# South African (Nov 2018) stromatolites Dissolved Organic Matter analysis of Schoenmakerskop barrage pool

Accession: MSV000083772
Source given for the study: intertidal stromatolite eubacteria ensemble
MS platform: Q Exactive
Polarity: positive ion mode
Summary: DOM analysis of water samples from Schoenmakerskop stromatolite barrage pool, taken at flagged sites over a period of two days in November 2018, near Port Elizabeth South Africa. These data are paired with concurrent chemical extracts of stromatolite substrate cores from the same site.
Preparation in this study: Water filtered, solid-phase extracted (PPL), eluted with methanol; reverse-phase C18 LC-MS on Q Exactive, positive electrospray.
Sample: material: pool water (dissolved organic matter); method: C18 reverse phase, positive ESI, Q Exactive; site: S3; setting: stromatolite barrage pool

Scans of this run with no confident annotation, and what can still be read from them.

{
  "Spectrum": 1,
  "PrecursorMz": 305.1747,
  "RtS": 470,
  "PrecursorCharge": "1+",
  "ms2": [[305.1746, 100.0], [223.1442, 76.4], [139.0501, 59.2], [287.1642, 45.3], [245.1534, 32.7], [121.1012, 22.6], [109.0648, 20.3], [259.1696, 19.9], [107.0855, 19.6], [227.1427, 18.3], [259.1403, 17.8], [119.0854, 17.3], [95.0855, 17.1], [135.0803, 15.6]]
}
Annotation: Ion formula C18H25O4+; adduct and structure open.

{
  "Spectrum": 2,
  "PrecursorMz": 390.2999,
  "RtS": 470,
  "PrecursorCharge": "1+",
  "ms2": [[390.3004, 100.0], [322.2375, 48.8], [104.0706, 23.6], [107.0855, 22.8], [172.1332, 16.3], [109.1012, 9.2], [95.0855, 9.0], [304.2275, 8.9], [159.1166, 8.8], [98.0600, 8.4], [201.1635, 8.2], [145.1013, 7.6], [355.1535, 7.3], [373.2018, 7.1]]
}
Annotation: Peaks explained: 322.2375 C19H32NO3+, 104.0706 C4H10NO2+. Likely formula C24H39NO3 ([M+H]+, ion C24H40NO3+).

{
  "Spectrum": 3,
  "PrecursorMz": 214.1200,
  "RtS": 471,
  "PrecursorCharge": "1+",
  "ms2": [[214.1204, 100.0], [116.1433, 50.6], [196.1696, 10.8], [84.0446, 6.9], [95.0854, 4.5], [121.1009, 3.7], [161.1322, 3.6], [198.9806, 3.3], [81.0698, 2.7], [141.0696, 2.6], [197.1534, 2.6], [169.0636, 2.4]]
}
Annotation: Ion formula C12H17NNaO+; adduct and structure open. Another ion of the same compound would help confirm this.

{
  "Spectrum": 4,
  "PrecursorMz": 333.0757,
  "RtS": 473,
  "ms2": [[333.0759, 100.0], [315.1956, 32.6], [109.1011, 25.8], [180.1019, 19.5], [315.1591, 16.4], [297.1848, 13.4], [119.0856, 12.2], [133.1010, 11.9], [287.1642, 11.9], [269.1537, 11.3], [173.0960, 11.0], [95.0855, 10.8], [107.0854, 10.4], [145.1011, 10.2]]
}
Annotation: Low-mass fragments fit 119.0856 C9H11+, 109.1011 C8H13+, 107.0854 C8H11+, 95.0855 C7H11+.

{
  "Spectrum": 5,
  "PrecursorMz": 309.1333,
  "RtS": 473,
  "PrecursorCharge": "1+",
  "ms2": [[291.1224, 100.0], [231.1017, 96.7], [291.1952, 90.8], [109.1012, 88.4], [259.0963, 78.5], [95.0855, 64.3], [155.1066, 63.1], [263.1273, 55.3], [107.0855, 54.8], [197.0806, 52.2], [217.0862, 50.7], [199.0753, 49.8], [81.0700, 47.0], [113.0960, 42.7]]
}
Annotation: Main product ions: 291.1224 C16H19O5+, 231.1017 C14H15O3+, 109.1012 C8H13+. Likely formula C16H20O6 ([M+H]+, ion C16H21O6+).

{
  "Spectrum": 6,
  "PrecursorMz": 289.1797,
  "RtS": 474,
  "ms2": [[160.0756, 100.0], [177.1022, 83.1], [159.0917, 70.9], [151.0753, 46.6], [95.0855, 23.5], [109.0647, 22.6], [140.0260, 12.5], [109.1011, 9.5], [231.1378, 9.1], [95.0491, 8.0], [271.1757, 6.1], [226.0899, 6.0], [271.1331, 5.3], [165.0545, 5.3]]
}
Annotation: Ion formula C18H25O3+; adduct and structure open. This scan alone may not settle the call.

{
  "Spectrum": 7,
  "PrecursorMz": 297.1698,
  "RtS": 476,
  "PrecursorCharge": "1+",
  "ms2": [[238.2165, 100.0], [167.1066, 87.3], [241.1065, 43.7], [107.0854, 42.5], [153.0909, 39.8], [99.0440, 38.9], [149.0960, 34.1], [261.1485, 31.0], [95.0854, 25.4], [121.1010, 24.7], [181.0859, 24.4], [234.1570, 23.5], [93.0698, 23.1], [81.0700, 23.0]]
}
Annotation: Fragments: 241.1065 C12H17O5+, 167.1066 C10H15O2+, 153.0909 C9H13O2+, 149.0960 C10H13O+, 107.0854 C8H11+, 99.0440 C5H7O2+. Likely formula C16H24O5 ([M+H]+, ion C16H25O5+).

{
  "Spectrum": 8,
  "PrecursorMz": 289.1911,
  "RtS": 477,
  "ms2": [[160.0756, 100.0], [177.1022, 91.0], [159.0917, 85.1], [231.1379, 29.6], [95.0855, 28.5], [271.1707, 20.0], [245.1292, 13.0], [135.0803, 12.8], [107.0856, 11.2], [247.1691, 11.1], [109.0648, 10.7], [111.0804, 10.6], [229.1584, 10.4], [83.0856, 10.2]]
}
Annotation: Formula candidates: C17H25N2O2+, score 0.54. Top candidate: [M+H]+ of C17H24N2O2. Assuming C17H25N2O2+: assigned ions: 177.1022 C10H13N2O+, 160.0756 C10H10NO+, 159.0917 C10H11N2+.
